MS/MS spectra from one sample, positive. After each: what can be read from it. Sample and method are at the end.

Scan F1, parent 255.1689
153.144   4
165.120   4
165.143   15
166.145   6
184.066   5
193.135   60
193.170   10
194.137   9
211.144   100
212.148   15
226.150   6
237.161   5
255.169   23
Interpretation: Candidate ion formulas, none certain: C13H23N2O3+ (score 0.84, explains 49%). If right, neutral C13H22N2O3, [M+H]+. If C13H23N2O3+: fragments: 237.161 C13H21N2O2+, 211.144 C11H19N2O2+, 193.170 C12H21N2+, 193.135 C11H17N2O+. Eluted at 2.8 min.

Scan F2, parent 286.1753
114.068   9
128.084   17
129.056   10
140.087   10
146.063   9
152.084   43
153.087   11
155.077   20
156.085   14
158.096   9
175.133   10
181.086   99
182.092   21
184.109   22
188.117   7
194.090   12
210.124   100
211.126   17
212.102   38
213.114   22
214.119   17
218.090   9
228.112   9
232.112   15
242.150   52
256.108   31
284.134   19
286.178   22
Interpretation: Candidate ion formulas, none certain: C13H24N3O4+ (score 0.26, explains 71%). Eluted at 2.8 min.

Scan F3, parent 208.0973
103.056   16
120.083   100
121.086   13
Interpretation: Ion formula C11H14NO3+; adduct and structure open. This scan alone may not settle the call. Much of the strong signal is not assigned to this ion. Eluted at 2.9 min.

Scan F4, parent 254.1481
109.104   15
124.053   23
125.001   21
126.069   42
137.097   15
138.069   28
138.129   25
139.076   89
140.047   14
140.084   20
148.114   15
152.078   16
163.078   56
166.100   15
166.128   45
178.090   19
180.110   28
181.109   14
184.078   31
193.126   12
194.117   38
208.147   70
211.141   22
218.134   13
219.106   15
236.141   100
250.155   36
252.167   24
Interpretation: Tentative composition C12H20N3O3+. This ion alone may not settle the call. Much of the strong signal is not assigned to this ion. Eluted at 2.9 min.

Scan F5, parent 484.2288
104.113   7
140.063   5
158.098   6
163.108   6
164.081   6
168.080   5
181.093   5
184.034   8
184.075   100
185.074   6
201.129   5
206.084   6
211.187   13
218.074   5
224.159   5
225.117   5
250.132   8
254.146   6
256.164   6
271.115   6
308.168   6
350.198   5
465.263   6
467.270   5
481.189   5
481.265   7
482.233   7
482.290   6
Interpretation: Tentatively the lipid PC 12:1;O2 (C20H38NO10P, [M+H]+). This scan alone may not settle the call. Eluted at 3.1 min.
Peaks: 350.198 C19H28NO5+; 308.168 C13H26NO7+; 271.115 C13H19O6+; 201.129 C14H17O+; 184.075 C12H10NO+; 168.080 C12H10N+

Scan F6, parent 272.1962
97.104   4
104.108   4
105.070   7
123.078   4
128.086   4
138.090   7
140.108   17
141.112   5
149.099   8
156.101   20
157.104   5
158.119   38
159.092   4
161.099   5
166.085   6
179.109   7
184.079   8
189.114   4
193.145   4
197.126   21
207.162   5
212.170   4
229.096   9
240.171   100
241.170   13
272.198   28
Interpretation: Neutral losses: CH4O to 240.171. Small ions: 158.119 C8H16NO2+, 140.108 C8H14NO+, 105.070 C8H9+. Candidate ion formulas, none certain: C13H26N3O3+ (score 0.41, explains 61%). Eluted at 3.1 min.

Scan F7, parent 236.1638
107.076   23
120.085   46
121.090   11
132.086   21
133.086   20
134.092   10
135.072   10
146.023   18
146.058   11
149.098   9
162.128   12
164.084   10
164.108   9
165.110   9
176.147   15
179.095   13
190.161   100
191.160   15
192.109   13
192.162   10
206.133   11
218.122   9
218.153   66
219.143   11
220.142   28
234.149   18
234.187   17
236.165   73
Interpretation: Tentative composition C14H22NO2+. Eluted at 3.1 min.

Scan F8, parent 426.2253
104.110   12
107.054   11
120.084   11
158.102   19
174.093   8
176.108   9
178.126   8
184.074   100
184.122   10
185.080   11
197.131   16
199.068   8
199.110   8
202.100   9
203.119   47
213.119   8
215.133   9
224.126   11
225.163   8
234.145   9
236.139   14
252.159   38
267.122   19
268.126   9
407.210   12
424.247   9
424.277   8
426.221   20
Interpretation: C18H37NO8P+; most likely C18H36NO8P as [M+H]+. No structure assigned. This scan alone may not settle the call. Eluted at 3.1 min.
Peaks: 426.221 precursor; 236.139 C10H23NO3P+; 185.080 C9H13O4+; 176.108 C11H14NO+
Structure candidates for C18H36NO8P [M+H]+, most likely first: PC(5:0/5:0), CCCCC(=O)OCC(COP(=O)([O-])OCC[N+](C)(C)C)OC(=O)CCCC 0.07; other 0.93

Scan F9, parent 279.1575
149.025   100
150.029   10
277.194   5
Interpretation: C16H23O4+; most likely C16H22O4 as [M+H]+. No structure assigned. Much of the strong signal is not assigned to this ion. Eluted at 3.2 min.

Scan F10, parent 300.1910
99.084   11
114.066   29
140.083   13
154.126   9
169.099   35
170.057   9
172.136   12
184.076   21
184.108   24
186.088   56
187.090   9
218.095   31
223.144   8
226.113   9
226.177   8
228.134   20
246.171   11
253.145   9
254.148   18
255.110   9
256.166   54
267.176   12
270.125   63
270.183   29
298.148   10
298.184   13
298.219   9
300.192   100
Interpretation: Neutral losses: CH2O to 270.183, C2H6O to 254.148. Eluted at 3.2 min.

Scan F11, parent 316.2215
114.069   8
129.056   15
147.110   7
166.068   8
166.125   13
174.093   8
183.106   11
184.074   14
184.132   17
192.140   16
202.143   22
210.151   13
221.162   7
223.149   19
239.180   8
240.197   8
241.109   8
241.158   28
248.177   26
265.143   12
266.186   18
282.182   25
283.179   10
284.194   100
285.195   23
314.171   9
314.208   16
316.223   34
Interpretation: Neutral losses: CH4O to 284.194. Candidate ion formulas, none certain: C15H30N3O4+ (score 0.18, explains 67%). Eluted at 3.2 min.

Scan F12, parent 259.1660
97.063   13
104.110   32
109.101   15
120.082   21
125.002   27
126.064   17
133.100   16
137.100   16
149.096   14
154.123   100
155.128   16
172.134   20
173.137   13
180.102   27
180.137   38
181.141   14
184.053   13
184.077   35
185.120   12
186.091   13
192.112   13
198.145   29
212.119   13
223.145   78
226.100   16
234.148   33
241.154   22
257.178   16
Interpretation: Neutral losses: 2 H2O to 223.145. Candidate ion formulas, none certain: C12H23N2O4+ (score 0.51, explains 50%). If right, neutral C12H22N2O4, [M+H]+. If C12H23N2O4+: main product ions: 241.154 C12H21N2O3+, 223.145 C12H19N2O2+, 180.137 C11H18NO+, 180.102 C10H14NO2+, 172.134 C9H18NO2+, 154.123 C9H16NO+, 149.096 C10H13O+, 133.100 C10H13+, 120.082 C8H10N+, 109.101 C8H13+, 97.063 C6H9O+. Eluted at 3.3 min.

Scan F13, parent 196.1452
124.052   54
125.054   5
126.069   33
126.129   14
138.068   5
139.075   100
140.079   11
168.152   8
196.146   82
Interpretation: C10H18N3O+; most likely C10H17N3O as [M+H]+. No structure assigned. This scan alone may not settle the call. Eluted at 3.4 min.
Peaks: 196.146 precursor; 138.068 C6H8N3O+ (loss of C4H10); 126.129 C8H16N+ (loss of C2H2N2O)
Structure candidates for C10H17N3O [M+H]+, most likely first: CCCCCC=C1C(=O)NC(=N)N1C (in silico) 0.12; 4-[[methyl(pentyl)amino]methylidene]-1H-imidazol-5-one, CCCCCN(C)C=C1N=CNC1=O 0.05; 2-amino-4-methyl-5-(3-methylbutyl)-1H-pyrimidin-6-one, Cc1nc(N)[nH]c(=O)c1CCC(C)C 0.03; other 0.80

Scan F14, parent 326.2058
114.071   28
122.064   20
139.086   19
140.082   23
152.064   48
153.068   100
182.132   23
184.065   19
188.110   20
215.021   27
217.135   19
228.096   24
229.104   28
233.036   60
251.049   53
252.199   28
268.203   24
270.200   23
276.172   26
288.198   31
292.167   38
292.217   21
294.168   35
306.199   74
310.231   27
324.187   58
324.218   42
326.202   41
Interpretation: Neutral losses: HF to 306.199, H2S to 292.217. Eluted at 3.4 min.

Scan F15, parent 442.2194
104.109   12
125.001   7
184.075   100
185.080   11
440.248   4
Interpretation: C18H37NO9P+; most likely C18H36NO9P as [M+H]+. No structure assigned. This scan alone may not settle the call. Eluted at 3.4 min.
Peaks: 125.001 C2H6O4P+

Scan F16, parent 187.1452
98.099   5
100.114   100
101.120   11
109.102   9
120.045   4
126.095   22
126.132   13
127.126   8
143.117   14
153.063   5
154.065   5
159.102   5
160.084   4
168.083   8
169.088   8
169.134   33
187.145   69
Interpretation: Neutral losses: H2O to 169.134. Small ions: 169.134 C9H17N2O+, 109.102 C8H13+. Eluted at 3.5 min.

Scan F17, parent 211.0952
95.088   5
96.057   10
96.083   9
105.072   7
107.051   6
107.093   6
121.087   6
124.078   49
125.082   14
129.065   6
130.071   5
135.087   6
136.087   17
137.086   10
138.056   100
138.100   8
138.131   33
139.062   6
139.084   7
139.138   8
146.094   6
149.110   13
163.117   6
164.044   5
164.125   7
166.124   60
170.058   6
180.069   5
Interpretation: Tentative composition C11H15O4+. This scan alone may not settle the call. Much of the strong signal is not assigned to this ion. Eluted at 3.5 min.

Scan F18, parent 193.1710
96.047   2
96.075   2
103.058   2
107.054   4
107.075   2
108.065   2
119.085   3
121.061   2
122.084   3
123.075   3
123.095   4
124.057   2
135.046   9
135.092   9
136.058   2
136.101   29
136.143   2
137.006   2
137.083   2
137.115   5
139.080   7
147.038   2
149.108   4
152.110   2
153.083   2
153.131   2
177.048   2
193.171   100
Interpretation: Tentative composition C12H21N2+. This scan alone may not settle the call. Eluted at 3.5 min.

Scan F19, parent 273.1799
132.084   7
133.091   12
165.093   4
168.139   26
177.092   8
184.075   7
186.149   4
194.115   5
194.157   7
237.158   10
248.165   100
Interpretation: Neutral losses: 2 H2O to 237.158. Small ions: 168.139 C10H18NO+. Eluted at 3.6 min.

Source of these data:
Source given for the study: animalia
MS platform: maXis
Preparation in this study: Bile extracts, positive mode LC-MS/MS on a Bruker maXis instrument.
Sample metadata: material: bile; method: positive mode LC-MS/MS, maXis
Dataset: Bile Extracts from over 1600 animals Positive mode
